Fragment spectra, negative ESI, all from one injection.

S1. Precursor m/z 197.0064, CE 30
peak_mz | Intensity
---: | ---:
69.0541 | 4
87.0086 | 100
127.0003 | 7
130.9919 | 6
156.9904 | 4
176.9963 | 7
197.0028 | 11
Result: Candidate ion formulas, none certain: C4H9N2O3S2- 0.09. Eluted at 3.4 min.

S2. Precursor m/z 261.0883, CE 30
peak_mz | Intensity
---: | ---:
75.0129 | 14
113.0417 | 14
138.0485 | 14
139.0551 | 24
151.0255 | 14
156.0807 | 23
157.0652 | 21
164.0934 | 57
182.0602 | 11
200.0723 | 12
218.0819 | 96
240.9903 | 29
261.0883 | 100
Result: Tentative composition C13H13N2O4-. (p = 0.62). Eluted at 3.3 min.
Assigned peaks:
- 261.0883: C13H13N2O4- precursor
- 218.0819: C12H12NO3- (HNCO lost)
- 200.0723: C12H10NO2- (CH3NO2 lost)
- 182.0602: C12H8NO- (CH5NO3 lost)
- 157.0652: C11H9O-
- 156.0807: C11H10N-
- 139.0551: C11H7-
Structure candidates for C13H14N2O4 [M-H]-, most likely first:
- 14% O=C1NC(=O)C(CCO)(Cc2ccccc2)C(=O)N1 (in silico)
- 86% none of these

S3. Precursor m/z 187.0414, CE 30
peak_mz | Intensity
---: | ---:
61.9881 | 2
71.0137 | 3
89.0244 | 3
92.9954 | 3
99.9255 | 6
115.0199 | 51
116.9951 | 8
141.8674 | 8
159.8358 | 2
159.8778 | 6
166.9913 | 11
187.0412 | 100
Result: Candidate ion formulas, none certain: C11H7O3- 0.30; C8H11O3S- 0.16. Eluted at 3.3 min.

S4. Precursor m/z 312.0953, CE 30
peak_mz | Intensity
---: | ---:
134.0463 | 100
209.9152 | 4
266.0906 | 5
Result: Tentative composition C11H14N5O6-. (p = 0.71). Eluted at 3.3 min.
Assigned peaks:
- 266.0906: C10H12N5O4- (CH2O2 lost)

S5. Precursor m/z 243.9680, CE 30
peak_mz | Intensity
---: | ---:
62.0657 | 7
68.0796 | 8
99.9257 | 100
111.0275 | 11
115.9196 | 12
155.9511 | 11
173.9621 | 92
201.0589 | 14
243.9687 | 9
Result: Reads as inorganic or metal-containing ion. (p = 0.80). Eluted at 3.1 min.

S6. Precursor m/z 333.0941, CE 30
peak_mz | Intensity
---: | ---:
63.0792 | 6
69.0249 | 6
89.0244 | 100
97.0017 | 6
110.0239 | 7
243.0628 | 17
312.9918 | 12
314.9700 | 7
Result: Tentative composition C12H17N2O9-. (p = 0.60). Eluted at 3.1 min.
Assigned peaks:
- 243.0628: C9H11N2O6- (C3H6O3 lost)
- 110.0239: C5H4NO2-
- 89.0244: C3H5O3-

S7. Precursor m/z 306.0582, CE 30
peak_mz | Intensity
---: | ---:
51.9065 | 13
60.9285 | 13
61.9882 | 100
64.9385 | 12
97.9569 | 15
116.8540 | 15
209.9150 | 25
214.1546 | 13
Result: Reads as inorganic or metal-containing ion. (p = 0.65). Eluted at 3.1 min.

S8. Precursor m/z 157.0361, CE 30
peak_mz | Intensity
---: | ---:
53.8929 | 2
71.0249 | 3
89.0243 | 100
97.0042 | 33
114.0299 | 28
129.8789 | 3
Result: [M-H]- of C4H6N4O3; a weak lead is Allantoin, NC(=O)NC1N=C(O)N=C1O or something close to it. (p = 0.67). Eluted at 3.7 min.
Assigned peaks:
- 114.0299: C3H4N3O2- (HNCO lost)
- 97.0042: C3HN2O2- (CH4N2O lost)
Structure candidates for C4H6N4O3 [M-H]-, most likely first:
- 49% Allantoin, NC(=O)NC1N=C(O)N=C1O
- 51% none of these

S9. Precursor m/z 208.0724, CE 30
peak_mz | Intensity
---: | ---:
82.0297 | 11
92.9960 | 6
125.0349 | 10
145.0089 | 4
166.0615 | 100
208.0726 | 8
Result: C9H10N3O3-; most likely C9H11N3O3 as [M-H]-. No structure assigned. (p = 0.89). Eluted at 4.1 min.
Assigned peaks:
- 208.0726: C9H10N3O3- precursor
- 166.0615: C7H8N3O2- (C2H2O lost)
- 125.0349: C5H5N2O2- (C4H5NO lost)
- 82.0297: C4H4NO-

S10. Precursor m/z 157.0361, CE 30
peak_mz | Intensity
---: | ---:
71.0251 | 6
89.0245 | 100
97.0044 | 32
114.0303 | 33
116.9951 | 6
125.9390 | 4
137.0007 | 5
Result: [M-H]- of C4H6N4O3; a weak lead is Allantoin, NC(=O)NC1N=C(O)N=C1O or something close to it. (p = 0.67). Eluted at 3.5 min.
Assigned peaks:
- 114.0303: C3H4N3O2- (HNCO lost)
- 97.0044: C3HN2O2- (CH4N2O lost)
- 71.0251: C2H3N2O- (C2H2N2O2 lost)
Structure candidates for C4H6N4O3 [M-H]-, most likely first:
- 49% Allantoin, NC(=O)NC1N=C(O)N=C1O
- 51% none of these

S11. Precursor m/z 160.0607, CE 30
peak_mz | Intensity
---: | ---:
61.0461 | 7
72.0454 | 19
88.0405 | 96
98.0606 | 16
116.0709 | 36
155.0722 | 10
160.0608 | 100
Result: Likely 2-(2-hydroxypropanoylamino)propanoic acid, CC(O)C(=O)NC(C)C(=O)O (C6H11NO4, [M-H]-). Class: Carboxylic acids and derivatives. (p = 0.72). Eluted at 3.1 min.
Assigned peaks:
- 160.0608: C6H10NO4- precursor
- 116.0709: C5H10NO2- (CO2 lost)
- 98.0606: C5H8NO- (CH2O3 lost)
- 88.0405: C3H6NO2- (C3H4O2 lost)
- 72.0454: C3H6NO- (C3H4O3 lost)
Structure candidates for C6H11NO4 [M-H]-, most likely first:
- 72% 2-(2-hydroxypropanoylamino)propanoic acid, CC(O)C(=O)NC(C)C(=O)O
- 28% none of these

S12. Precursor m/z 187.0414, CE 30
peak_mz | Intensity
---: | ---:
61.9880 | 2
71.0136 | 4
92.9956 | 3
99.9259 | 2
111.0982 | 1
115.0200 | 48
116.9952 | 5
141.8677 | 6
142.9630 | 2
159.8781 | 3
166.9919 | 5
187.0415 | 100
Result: Candidate ion formulas, none certain: C11H7O3- 0.34. Eluted at 3.2 min.

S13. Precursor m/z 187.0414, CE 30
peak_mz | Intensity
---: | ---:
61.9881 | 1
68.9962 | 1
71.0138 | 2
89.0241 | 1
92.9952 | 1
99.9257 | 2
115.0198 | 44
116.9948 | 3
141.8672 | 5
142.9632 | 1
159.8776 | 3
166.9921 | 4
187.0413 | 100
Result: Candidate ion formulas, none certain: C11H7O3- 0.25; C8H11O3S- 0.11. Eluted at 3.1 min.

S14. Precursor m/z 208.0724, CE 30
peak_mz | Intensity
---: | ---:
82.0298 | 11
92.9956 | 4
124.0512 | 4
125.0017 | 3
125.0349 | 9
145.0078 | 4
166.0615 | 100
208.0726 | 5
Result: C9H10N3O3-; most likely C9H11N3O3 as [M-H]-. No structure assigned. (p = 0.89). Eluted at 4.0 min.
Assigned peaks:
- 208.0726: C9H10N3O3- precursor
- 166.0615: C7H8N3O2- (C2H2O lost)
- 125.0349: C5H5N2O2- (C4H5NO lost)
- 82.0298: C4H4NO-

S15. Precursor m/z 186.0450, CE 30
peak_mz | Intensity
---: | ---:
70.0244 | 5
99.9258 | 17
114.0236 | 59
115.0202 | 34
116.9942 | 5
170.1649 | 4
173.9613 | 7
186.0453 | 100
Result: Candidate ion formulas, none certain: C7H9ClN3O- 0.13. Eluted at 3.1 min.

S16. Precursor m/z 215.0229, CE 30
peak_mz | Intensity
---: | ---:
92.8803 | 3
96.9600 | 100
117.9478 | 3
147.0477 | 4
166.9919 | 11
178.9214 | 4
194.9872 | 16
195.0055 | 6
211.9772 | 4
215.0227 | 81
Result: C5H11O7S-; most likely C5H12O7S as [M-H]-. No structure assigned. Class: Organic sulfuric acids and derivatives. (p = 0.83). Eluted at 4.0 min.
Assigned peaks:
- 215.0227: C5H11O7S- precursor
- 96.9600: HO4S-
Structure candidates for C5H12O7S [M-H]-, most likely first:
- 7% [3-hydroxy-2,2-bis(hydroxymethyl)propyl] hydrogen sulfate, O=S(=O)(O)OCC(CO)(CO)CO (in silico)
- 3% CC(O)C(O)C(O)COS(=O)(=O)O (in silico)
- 90% none of these

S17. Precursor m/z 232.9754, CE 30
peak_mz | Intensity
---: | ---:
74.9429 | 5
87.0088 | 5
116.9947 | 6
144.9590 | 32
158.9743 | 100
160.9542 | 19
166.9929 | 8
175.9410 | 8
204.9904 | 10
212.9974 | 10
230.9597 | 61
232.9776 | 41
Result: Reads as inorganic or metal-containing ion. (p = 0.80). Eluted at 3.1 min.

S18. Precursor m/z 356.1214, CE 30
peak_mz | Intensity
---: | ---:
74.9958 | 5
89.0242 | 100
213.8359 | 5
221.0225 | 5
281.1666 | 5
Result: Unassigned. Eluted at 3.3 min.

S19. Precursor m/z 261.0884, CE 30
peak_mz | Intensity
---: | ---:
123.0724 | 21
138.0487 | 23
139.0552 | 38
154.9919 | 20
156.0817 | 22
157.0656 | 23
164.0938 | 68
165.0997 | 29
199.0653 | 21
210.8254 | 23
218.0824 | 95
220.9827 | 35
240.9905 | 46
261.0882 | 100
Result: Tentative composition C13H13N2O4-. Eluted at 3.6 min.

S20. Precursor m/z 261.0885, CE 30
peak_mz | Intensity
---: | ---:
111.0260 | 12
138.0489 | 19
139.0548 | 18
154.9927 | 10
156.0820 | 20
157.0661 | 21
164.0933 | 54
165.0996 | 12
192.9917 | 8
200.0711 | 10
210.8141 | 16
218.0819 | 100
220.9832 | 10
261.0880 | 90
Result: Tentative composition C13H13N2O4-. (p = 0.62). Eluted at 3.5 min.
Assigned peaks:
- 261.0880: C13H13N2O4- precursor
- 218.0819: C12H12NO3- (HNCO lost)
- 200.0711: C12H10NO2- (CH3NO2 lost)
- 157.0661: C11H9O-
- 156.0820: C11H10N-
- 139.0548: C11H7-
Structure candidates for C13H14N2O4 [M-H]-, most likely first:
- 14% O=C1NC(=O)C(CCO)(Cc2ccccc2)C(=O)N1 (in silico)
- 86% none of these

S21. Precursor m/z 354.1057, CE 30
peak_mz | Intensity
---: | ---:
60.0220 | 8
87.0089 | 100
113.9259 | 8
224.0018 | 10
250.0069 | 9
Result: Tentative composition C12H20NO11-. (p = 0.51). Eluted at 3.4 min.
Assigned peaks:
- 224.0018: C5H6NO9-
- 87.0089: C3H3O3-

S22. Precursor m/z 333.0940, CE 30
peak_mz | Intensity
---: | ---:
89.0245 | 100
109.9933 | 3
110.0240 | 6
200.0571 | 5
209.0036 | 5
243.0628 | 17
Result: C12H17N2O9-; most likely C12H18N2O9 as [M-H]-. No structure assigned. (p = 0.81). Eluted at 3.2 min.
Assigned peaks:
- 243.0628: C9H11N2O6- (C3H6O3 lost)
- 209.0036: C4H5N2O8-
- 200.0571: C8H10NO5-
- 110.0240: C5H4NO2-
- 89.0245: C3H5O3-

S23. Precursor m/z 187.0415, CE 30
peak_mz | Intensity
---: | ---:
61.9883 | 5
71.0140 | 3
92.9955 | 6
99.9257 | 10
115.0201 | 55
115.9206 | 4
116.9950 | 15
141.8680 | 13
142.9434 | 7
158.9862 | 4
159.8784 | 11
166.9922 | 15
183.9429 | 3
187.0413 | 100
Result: Candidate ion formulas, none certain: C11H7O3- 0.25; C8H11O3S- 0.15. Eluted at 3.3 min.

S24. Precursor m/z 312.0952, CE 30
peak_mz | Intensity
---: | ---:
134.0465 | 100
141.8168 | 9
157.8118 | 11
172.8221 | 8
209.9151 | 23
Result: Tentative composition C11H14N5O6-. (p = 0.55). Eluted at 3.4 min.

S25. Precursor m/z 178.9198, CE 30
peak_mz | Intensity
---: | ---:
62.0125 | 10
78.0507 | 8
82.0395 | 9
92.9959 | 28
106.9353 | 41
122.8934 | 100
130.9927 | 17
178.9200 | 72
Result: Reads as inorganic or metal-containing ion. (p = 0.80). Eluted at 3.1 min.

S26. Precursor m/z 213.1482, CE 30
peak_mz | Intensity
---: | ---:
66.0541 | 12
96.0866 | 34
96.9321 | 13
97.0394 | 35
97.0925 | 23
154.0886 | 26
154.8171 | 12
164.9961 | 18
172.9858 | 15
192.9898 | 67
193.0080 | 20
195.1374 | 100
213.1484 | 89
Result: Mass differences fit H2O to 195.1374. Eluted at 3.8 min.

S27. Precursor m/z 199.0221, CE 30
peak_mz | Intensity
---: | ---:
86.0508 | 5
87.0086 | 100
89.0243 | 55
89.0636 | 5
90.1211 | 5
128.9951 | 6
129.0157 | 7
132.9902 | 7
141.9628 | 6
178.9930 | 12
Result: No annotation. Eluted at 3.5 min.

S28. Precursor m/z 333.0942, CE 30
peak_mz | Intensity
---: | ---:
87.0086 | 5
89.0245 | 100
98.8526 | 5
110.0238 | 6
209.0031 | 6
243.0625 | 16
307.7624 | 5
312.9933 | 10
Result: C12H17N2O9-; most likely C12H18N2O9 as [M-H]-. No structure assigned. (p = 0.80). Eluted at 3.3 min.
Assigned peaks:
- 243.0625: C9H11N2O6- (C3H6O3 lost)
- 209.0031: C4H5N2O8-
- 110.0238: C5H4NO2-
- 89.0245: C3H5O3-
- 87.0086: C3H3O3-

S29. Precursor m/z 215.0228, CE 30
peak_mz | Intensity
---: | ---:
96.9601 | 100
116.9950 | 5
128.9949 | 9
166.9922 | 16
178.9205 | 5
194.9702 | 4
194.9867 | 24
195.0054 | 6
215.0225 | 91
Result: C5H11O7S-; most likely C5H12O7S as [M-H]-. No structure assigned. Class: Organic sulfuric acids and derivatives. (p = 0.83). Eluted at 3.9 min.
Assigned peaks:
- 215.0225: C5H11O7S- precursor
- 96.9601: HO4S-
Structure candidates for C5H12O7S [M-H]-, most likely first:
- 7% [3-hydroxy-2,2-bis(hydroxymethyl)propyl] hydrogen sulfate, O=S(=O)(O)OCC(CO)(CO)CO (in silico)
- 3% CC(O)C(O)C(O)COS(=O)(=O)O (in silico)
- 90% none of these

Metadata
Instrument: Thermo Q Exactive HF hybrid Orbitrap
Run type: pooled QC
Run details: chromatography: HILIC; XBridge BEH Amide (100 x 2.1mm,2.5um); material: HEK cells
Data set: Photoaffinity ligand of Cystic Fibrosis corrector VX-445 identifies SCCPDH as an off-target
